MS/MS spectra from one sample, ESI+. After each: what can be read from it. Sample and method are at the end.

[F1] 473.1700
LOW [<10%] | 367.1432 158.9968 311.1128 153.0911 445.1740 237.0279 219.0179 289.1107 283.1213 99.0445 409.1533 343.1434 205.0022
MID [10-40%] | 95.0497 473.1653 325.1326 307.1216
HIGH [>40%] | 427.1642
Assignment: Mass differences fit CH2O2 to 427.1642. Low-mass fragments fit 95.0497 C6H7O+. Ranked ion formulas (unconfirmed): C19H29N4O8S+, score 0.14. Retention time: 3.9 min.

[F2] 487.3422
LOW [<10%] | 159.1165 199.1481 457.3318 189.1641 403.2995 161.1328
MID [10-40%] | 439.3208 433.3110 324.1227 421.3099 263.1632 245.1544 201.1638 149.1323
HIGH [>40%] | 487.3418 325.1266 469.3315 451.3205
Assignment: Composition C30H47O5+; not identified further. Retention time: 4.0 min.
Annotated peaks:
- 161.1328 = C12H17+
- 199.1481 = C15H19+
- 201.1638 = C15H21+
- 245.1544 = C16H21O2+
- 263.1632 = C16H23O3+
- 403.2995 = C29H39O+ (loss of CH8O4)
- 421.3099 = C29H41O2+ (loss of CH6O3)
- 433.3110 = C30H41O2+ (loss of 3 H2O)
- 439.3208 = C29H43O3+ (loss of CH4O2)
- 451.3205 = C30H43O3+ (loss of 2 H2O)
- 457.3318 = C29H45O4+ (loss of CH2O)
- 469.3315 = C30H45O4+ (loss of H2O)
- 487.3418 = C30H47O5+ (precursor)

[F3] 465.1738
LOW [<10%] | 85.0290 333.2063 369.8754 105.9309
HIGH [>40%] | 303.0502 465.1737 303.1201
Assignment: Composition C21H30NaO10+; not identified further. A better scan would help confirm this. Retention time: 4.0 min.

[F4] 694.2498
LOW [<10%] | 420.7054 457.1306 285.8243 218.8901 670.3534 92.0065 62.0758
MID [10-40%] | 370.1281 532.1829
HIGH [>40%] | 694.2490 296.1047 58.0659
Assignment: Ranked ion formulas (unconfirmed): C36H40NO13+, score 0.58. If C36H40NO13+: fragment formulas: 532.1829 C26H30NO11+, 457.1306 C27H21O7+, 370.1281 C20H20NO6+, 58.0659 C3H8N+. Retention time: 4.0 min.

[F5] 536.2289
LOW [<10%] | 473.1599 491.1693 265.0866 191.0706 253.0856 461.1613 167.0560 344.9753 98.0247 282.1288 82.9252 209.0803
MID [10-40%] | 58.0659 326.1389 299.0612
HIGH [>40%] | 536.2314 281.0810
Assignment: Best ion formula, uncertain: C30H34NO8+. Retention time: 4.0 min.
Annotated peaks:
- 58.0659 = C3H8N+
- 98.0247 = C4H4NO2+
- 167.0560 = C5H11O6+
- 191.0706 = C11H11O3+
- 209.0803 = C11H13O4+
- 253.0856 = C16H13O3+
- 265.0866 = C17H13O3+
- 281.0810 = C17H13O4+
- 282.1288 = C21H16N+
- 326.1389 = C19H20NO4+
- 461.1613 = C27H25O7+ (loss of C3H9NO)
- 473.1599 = C28H25O7+ (loss of C2H9NO)
- 491.1693 = C28H27O8+ (loss of C2H7N)
- 536.2314 = C30H34NO8+ (precursor)

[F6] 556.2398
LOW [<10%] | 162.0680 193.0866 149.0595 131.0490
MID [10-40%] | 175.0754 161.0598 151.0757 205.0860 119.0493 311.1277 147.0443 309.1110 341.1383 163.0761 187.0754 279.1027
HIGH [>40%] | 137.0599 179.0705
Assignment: [M+NH4]+ of C26H34O12; a weak lead is COc1cc(C(OC2OC(CO)C(O)C(O)C2O)C(CO)Oc2ccc(C=CCO)cc2OC)ccc1O or something close to it. Retention time: 4.0 min.
Structure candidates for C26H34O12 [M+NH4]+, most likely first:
- Citrusin A, COc1cc(C=CCO)ccc1OC(CO)C(O)c1ccc(OC2OC(CO)C(O)C(O)C2O)c(OC)c1, p=30%
- COc1ccc(C(OC2OC(CO)C(O)C(O)C2O)C(CO)Oc2ccc(C=CCO)cc2OC)cc1O, p=13%
- COc1cc(C(OC2OC(CO)C(O)C(O)C2O)C(CO)Oc2ccc(C=CCO)cc2OC)ccc1O, p=11%
- COc1cc(C(O)C(CO)Oc2ccc(C=CCOC3OC(CO)C(O)C(O)C3O)cc2OC)ccc1O, p=7%
- COc1cc(C(O)C(COC2OC(CO)C(O)C(O)C2O)Oc2ccc(C=CCO)cc2OC)ccc1O, p=7%
- not listed, p=32%
Annotated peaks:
- 119.0493 = C8H7O+
- 131.0490 = C9H7O+
- 137.0599 = C8H9O2+
- 147.0443 = C9H7O2+
- 149.0595 = C9H9O2+
- 151.0757 = C9H11O2+
- 161.0598 = C10H9O2+
- 163.0761 = C10H11O2+
- 175.0754 = C11H11O2+
- 179.0705 = C10H11O3+
- 187.0754 = C12H11O2+
- 193.0866 = C11H13O3+
- 205.0860 = C12H13O3+
- 279.1027 = C18H15O3+

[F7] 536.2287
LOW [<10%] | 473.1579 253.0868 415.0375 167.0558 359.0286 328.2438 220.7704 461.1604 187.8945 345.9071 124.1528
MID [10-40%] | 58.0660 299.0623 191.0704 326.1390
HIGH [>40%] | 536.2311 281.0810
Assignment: Best ion formula, uncertain: C30H34NO8+. Retention time: 4.0 min.
Annotated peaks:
- 58.0660 = C3H8N+
- 167.0558 = C5H11O6+
- 191.0704 = C11H11O3+
- 253.0868 = C16H13O3+
- 281.0810 = C17H13O4+
- 326.1390 = C19H20NO4+
- 461.1604 = C27H25O7+ (loss of C3H9NO)
- 473.1579 = C28H25O7+ (loss of C2H9NO)
- 536.2311 = C30H34NO8+ (precursor)

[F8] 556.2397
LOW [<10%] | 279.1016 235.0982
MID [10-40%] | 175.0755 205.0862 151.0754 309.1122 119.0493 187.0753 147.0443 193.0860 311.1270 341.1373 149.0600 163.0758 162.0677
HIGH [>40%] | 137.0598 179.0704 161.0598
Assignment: [M+NH4]+ of C26H34O12; a weak lead is COc1cc(C(OC2OC(CO)C(O)C(O)C2O)C(CO)Oc2ccc(C=CCO)cc2OC)ccc1O or something close to it. Retention time: 4.0 min.
Structure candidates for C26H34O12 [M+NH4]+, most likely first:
- Citrusin A, COc1cc(C=CCO)ccc1OC(CO)C(O)c1ccc(OC2OC(CO)C(O)C(O)C2O)c(OC)c1, p=30%
- COc1ccc(C(OC2OC(CO)C(O)C(O)C2O)C(CO)Oc2ccc(C=CCO)cc2OC)cc1O, p=13%
- COc1cc(C(OC2OC(CO)C(O)C(O)C2O)C(CO)Oc2ccc(C=CCO)cc2OC)ccc1O, p=11%
- COc1cc(C(O)C(CO)Oc2ccc(C=CCOC3OC(CO)C(O)C(O)C3O)cc2OC)ccc1O, p=7%
- COc1cc(C(O)C(COC2OC(CO)C(O)C(O)C2O)Oc2ccc(C=CCO)cc2OC)ccc1O, p=7%
- not listed, p=32%
Annotated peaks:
- 119.0493 = C8H7O+
- 137.0598 = C8H9O2+
- 147.0443 = C9H7O2+
- 149.0600 = C9H9O2+
- 151.0754 = C9H11O2+
- 161.0598 = C10H9O2+
- 162.0677 = C10H10O2+•
- 163.0758 = C10H11O2+
- 175.0755 = C11H11O2+
- 179.0704 = C10H11O3+
- 187.0753 = C12H11O2+
- 193.0860 = C11H13O3+
- 205.0862 = C12H13O3+
- 279.1016 = C18H15O3+

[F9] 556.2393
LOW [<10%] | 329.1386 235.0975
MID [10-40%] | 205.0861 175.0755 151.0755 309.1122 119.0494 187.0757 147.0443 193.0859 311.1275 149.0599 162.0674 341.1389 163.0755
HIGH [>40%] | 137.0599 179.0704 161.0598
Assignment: [M+NH4]+ of C26H34O12; a weak lead is COc1cc(C(OC2OC(CO)C(O)C(O)C2O)C(CO)Oc2ccc(C=CCO)cc2OC)ccc1O or something close to it. Retention time: 4.1 min.
Structure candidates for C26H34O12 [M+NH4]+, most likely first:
- Citrusin A, COc1cc(C=CCO)ccc1OC(CO)C(O)c1ccc(OC2OC(CO)C(O)C(O)C2O)c(OC)c1, p=30%
- COc1ccc(C(OC2OC(CO)C(O)C(O)C2O)C(CO)Oc2ccc(C=CCO)cc2OC)cc1O, p=13%
- COc1cc(C(OC2OC(CO)C(O)C(O)C2O)C(CO)Oc2ccc(C=CCO)cc2OC)ccc1O, p=11%
- COc1cc(C(O)C(CO)Oc2ccc(C=CCOC3OC(CO)C(O)C(O)C3O)cc2OC)ccc1O, p=7%
- COc1cc(C(O)C(COC2OC(CO)C(O)C(O)C2O)Oc2ccc(C=CCO)cc2OC)ccc1O, p=7%
- not listed, p=32%
Annotated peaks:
- 119.0494 = C8H7O+
- 137.0599 = C8H9O2+
- 147.0443 = C9H7O2+
- 149.0599 = C9H9O2+
- 151.0755 = C9H11O2+
- 161.0598 = C10H9O2+
- 162.0674 = C10H10O2+•
- 163.0755 = C10H11O2+
- 175.0755 = C11H11O2+
- 179.0704 = C10H11O3+
- 187.0757 = C12H11O2+
- 193.0859 = C11H13O3+
- 205.0861 = C12H13O3+
- 235.0975 = C13H15O4+
- 329.1386 = C19H21O5+

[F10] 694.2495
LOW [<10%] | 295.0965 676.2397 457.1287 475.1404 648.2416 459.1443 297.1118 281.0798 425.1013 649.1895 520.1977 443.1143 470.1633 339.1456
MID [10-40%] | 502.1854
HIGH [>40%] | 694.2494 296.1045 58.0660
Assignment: Mass differences fit H2O to 676.2397. Ranked ion formulas (unconfirmed): C36H40NO13+, score 0.81. The first would be C36H39NO13 as [M+H]+. If C36H40NO13+: peaks explained: 676.2397 C36H38NO12+, 648.2416 C35H38NO11+, 502.1854 C29H28NO7+, 475.1404 C27H23O8+, 459.1443 C27H23O7+, 457.1287 C27H21O7+, 297.1118 C18H17O4+, 295.0965 C18H15O4+, 58.0660 C3H8N+. Retention time: 4.1 min.

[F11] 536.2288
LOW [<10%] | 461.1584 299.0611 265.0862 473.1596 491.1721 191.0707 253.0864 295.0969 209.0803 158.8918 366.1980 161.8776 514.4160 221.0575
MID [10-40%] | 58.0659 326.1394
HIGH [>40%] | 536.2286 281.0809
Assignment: Best ion formula, uncertain: C30H34NO8+. Retention time: 4.2 min.
Annotated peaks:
- 58.0659 = C3H8N+
- 191.0707 = C11H11O3+
- 253.0864 = C16H13O3+
- 265.0862 = C17H13O3+
- 281.0809 = C17H13O4+
- 326.1394 = C19H20NO4+
- 461.1584 = C27H25O7+ (loss of C3H9NO)
- 473.1596 = C28H25O7+ (loss of C2H9NO)
- 491.1721 = C28H27O8+ (loss of C2H7N)
- 536.2286 = C30H34NO8+ (precursor)

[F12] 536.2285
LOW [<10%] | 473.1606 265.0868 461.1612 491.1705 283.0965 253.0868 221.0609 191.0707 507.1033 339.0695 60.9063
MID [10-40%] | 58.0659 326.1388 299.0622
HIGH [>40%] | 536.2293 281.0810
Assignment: Best ion formula, uncertain: C30H34NO8+. Retention time: 4.2 min.
Annotated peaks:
- 58.0659 = C3H8N+
- 191.0707 = C11H11O3+
- 221.0609 = C15H9O2+
- 253.0868 = C16H13O3+
- 265.0868 = C17H13O3+
- 281.0810 = C17H13O4+
- 283.0965 = C17H15O4+
- 326.1388 = C19H20NO4+
- 461.1612 = C27H25O7+ (loss of C3H9NO)
- 473.1606 = C28H25O7+ (loss of C2H9NO)
- 491.1705 = C28H27O8+ (loss of C2H7N)
- 536.2293 = C30H34NO8+ (precursor)

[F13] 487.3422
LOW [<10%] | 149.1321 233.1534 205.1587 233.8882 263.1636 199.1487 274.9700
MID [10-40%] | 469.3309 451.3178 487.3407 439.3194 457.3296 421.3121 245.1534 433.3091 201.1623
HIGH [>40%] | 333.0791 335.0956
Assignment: Composition C30H47O5+; not identified further. Retention time: 4.2 min.

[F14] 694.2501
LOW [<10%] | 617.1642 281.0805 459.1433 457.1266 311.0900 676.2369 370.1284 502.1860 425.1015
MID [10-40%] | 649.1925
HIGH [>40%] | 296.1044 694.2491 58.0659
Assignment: Mass differences fit C2H7N to 649.1925. Ranked ion formulas (unconfirmed): C36H40NO13+, score 0.83. The first would be C36H39NO13 as [M+H]+. If C36H40NO13+: assigned ions: 649.1925 C34H33O13+, 617.1642 C33H29O12+, 459.1433 C27H23O7+, 281.0805 C17H13O4+, 58.0659 C3H8N+. Retention time: 4.2 min.

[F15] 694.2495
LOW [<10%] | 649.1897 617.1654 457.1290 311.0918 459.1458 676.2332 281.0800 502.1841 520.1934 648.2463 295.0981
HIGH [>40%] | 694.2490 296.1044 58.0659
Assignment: Ranked ion formulas (unconfirmed): C36H40NO13+, score 0.65. The first would be C36H39NO13 as [M+H]+. If C36H40NO13+: fragment formulas: 649.1897 C34H33O13+, 617.1654 C33H29O12+, 457.1290 C27H21O7+, 58.0659 C3H8N+. Retention time: 4.2 min.

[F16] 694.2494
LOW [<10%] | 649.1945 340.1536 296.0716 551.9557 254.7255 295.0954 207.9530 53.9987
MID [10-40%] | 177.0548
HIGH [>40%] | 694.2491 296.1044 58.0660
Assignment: Mass differences fit C2H7N to 649.1945. Ranked ion formulas (unconfirmed): C36H40NO13+, score 0.55. If C36H40NO13+: fragments: 649.1945 C34H33O13+, 340.1536 C20H22NO4+, 295.0954 C18H15O4+, 177.0548 C10H9O3+, 58.0660 C3H8N+. Retention time: 4.3 min.

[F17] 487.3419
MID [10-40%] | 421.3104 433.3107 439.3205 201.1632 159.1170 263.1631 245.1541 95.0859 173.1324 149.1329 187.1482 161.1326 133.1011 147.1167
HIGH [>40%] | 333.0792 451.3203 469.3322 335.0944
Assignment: Composition C30H47O5+; not identified further. Retention time: 4.3 min.
Annotated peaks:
- 95.0859 = C7H11+
- 133.1011 = C10H13+
- 147.1167 = C11H15+
- 161.1326 = C12H17+
- 187.1482 = C14H19+
- 201.1632 = C15H21+
- 245.1541 = C16H21O2+
- 263.1631 = C16H23O3+
- 421.3104 = C29H41O2+ (loss of CH6O3)
- 433.3107 = C30H41O2+ (loss of 3 H2O)
- 439.3205 = C29H43O3+ (loss of CH4O2)
- 451.3203 = C30H43O3+ (loss of 2 H2O)
- 469.3322 = C30H45O4+ (loss of H2O)

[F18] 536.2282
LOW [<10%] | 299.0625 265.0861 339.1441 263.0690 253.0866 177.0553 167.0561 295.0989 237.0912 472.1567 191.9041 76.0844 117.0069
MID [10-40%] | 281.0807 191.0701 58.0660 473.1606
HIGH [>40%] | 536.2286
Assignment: Best ion formula, uncertain: C30H34NO8+. Retention time: 4.3 min.
Annotated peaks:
- 58.0660 = C3H8N+
- 167.0561 = C5H11O6+
- 177.0553 = C10H9O3+
- 191.0701 = C11H11O3+
- 237.0912 = C16H13O2+
- 253.0866 = C16H13O3+
- 265.0861 = C17H13O3+
- 281.0807 = C17H13O4+
- 299.0625 = C12H13NO8+•
- 339.1441 = C17H23O7+
- 473.1606 = C28H25O7+ (loss of C2H9NO)
- 536.2286 = C30H34NO8+ (precursor)

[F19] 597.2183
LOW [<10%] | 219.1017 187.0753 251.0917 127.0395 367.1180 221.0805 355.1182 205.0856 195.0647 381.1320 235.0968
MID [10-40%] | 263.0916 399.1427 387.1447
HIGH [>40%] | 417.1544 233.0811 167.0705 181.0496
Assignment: [M+H]+ of C28H36O14; a weak lead is COc1cc(C(=O)C2COC(c3cc(OC)c(OC4OC(CO)C(O)C(O)C4O)c(OC)c3)C2CO)cc(OC)c1O or something close to it. Retention time: 4.4 min.
Annotated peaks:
- 127.0395 = C6H7O3+
- 167.0705 = C9H11O3+
- 181.0496 = C9H9O4+
- 187.0753 = C12H11O2+
- 195.0647 = C10H11O4+
- 205.0856 = C12H13O3+
- 219.1017 = C13H15O3+
- 221.0805 = C12H13O4+
- 233.0811 = C13H13O4+
- 235.0968 = C13H15O4+
- 251.0917 = C13H15O5+
- 263.0916 = C14H15O5+
- 355.1182 = C20H19O6+
- 387.1447 = C21H23O7+
- 399.1427 = C22H23O7+
- 417.1544 = C22H25O8+

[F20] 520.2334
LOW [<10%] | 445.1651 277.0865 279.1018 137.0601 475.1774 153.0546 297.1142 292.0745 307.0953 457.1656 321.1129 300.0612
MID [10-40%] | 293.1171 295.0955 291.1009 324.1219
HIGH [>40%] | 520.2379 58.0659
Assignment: Mass differences fit C2H7N to 475.1774. Ranked ion formulas (unconfirmed): C30H34NO7+, score 0.78. The first would be C30H33NO7 as [M+H]+. If C30H34NO7+: main product ions: 475.1774 C28H27O7+, 457.1656 C28H25O6+, 445.1651 C27H25O6+, 324.1219 C19H18NO4+, 321.1129 C20H17O4+, 307.0953 C19H15O4+, 295.0955 C18H15O4+, 293.1171 C19H17O3+, 291.1009 C19H15O3+, 279.1018 C18H15O3+, 277.0865 C18H13O3+, 153.0546 C8H9O3+, 137.0601 C8H9O2+, 58.0659 C3H8N+. Retention time: 4.5 min.

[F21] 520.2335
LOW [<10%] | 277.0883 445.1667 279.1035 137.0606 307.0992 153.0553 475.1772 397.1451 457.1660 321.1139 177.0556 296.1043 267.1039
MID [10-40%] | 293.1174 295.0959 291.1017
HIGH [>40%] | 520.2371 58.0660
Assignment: Mass differences fit C2H7N to 475.1772. Low-mass fragments fit 153.0553 C8H9O3+, 137.0606 C8H9O2+, 58.0660 C3H8N+. Retention time: 4.5 min.

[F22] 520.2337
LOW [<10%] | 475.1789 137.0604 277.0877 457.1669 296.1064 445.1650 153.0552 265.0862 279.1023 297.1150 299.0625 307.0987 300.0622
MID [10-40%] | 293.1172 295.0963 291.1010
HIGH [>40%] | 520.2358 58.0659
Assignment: Low-mass fragments fit 153.0552 C8H9O3+, 137.0604 C8H9O2+, 58.0659 C3H8N+. Retention time: 4.5 min.

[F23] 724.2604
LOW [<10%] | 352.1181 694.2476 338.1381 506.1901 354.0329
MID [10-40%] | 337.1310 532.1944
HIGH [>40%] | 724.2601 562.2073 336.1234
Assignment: Mass differences fit C6H10O5 to 562.2073. Ranked ion formulas (unconfirmed): C38H46NO9S2+, score 0.41; C37H42NO14+, score 0.38. Retention time: 4.5 min.

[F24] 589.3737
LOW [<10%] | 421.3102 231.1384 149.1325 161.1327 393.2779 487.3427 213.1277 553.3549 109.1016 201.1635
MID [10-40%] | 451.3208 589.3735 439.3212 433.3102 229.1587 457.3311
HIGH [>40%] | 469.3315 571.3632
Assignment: Ion C34H53O8+, likely [M+H]+ of C34H52O8; structure open. Retention time: 4.5 min.
Annotated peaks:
- 109.1016 = C8H13+
- 161.1327 = C12H17+
- 201.1635 = C15H21+
- 213.1277 = C15H17O+
- 229.1587 = C16H21O+
- 231.1384 = C15H19O2+
- 393.2779 = C27H37O2+
- 421.3102 = C29H41O2+
- 439.3212 = C29H43O3+
- 451.3208 = C30H43O3+
- 457.3311 = C29H45O4+
- 469.3315 = C30H45O4+
- 487.3427 = C30H47O5+
- 553.3549 = C34H49O6+ (loss of 2 H2O)
- 571.3632 = C34H51O7+ (loss of H2O)
- 589.3735 = C34H53O8+ (precursor)

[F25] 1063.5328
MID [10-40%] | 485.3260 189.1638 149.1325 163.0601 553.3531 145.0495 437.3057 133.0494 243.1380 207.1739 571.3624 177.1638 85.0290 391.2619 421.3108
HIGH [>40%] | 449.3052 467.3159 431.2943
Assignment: Ion C51H83O23+, likely [M+H]+ of C51H82O23; structure open. Retention time: 4.5 min.
Annotated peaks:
- 85.0290 = C4H5O2+
- 133.0494 = C5H9O4+
- 145.0495 = C6H9O4+
- 163.0601 = C6H11O5+
- 177.1638 = C13H21+
- 207.1739 = C14H23O+
- 243.1380 = C16H19O2+
- 391.2619 = C27H35O2+
- 421.3108 = C29H41O2+
- 431.2943 = C30H39O2+
- 437.3057 = C29H41O3+
- 449.3052 = C30H41O3+
- 467.3159 = C30H43O4+
- 485.3260 = C30H45O5+

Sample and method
Sample origin: Jeffersonia diphylla
MS platform: Orbitrap Fusion
Setting: botanical garden, adult live plants
Material: stem
Title: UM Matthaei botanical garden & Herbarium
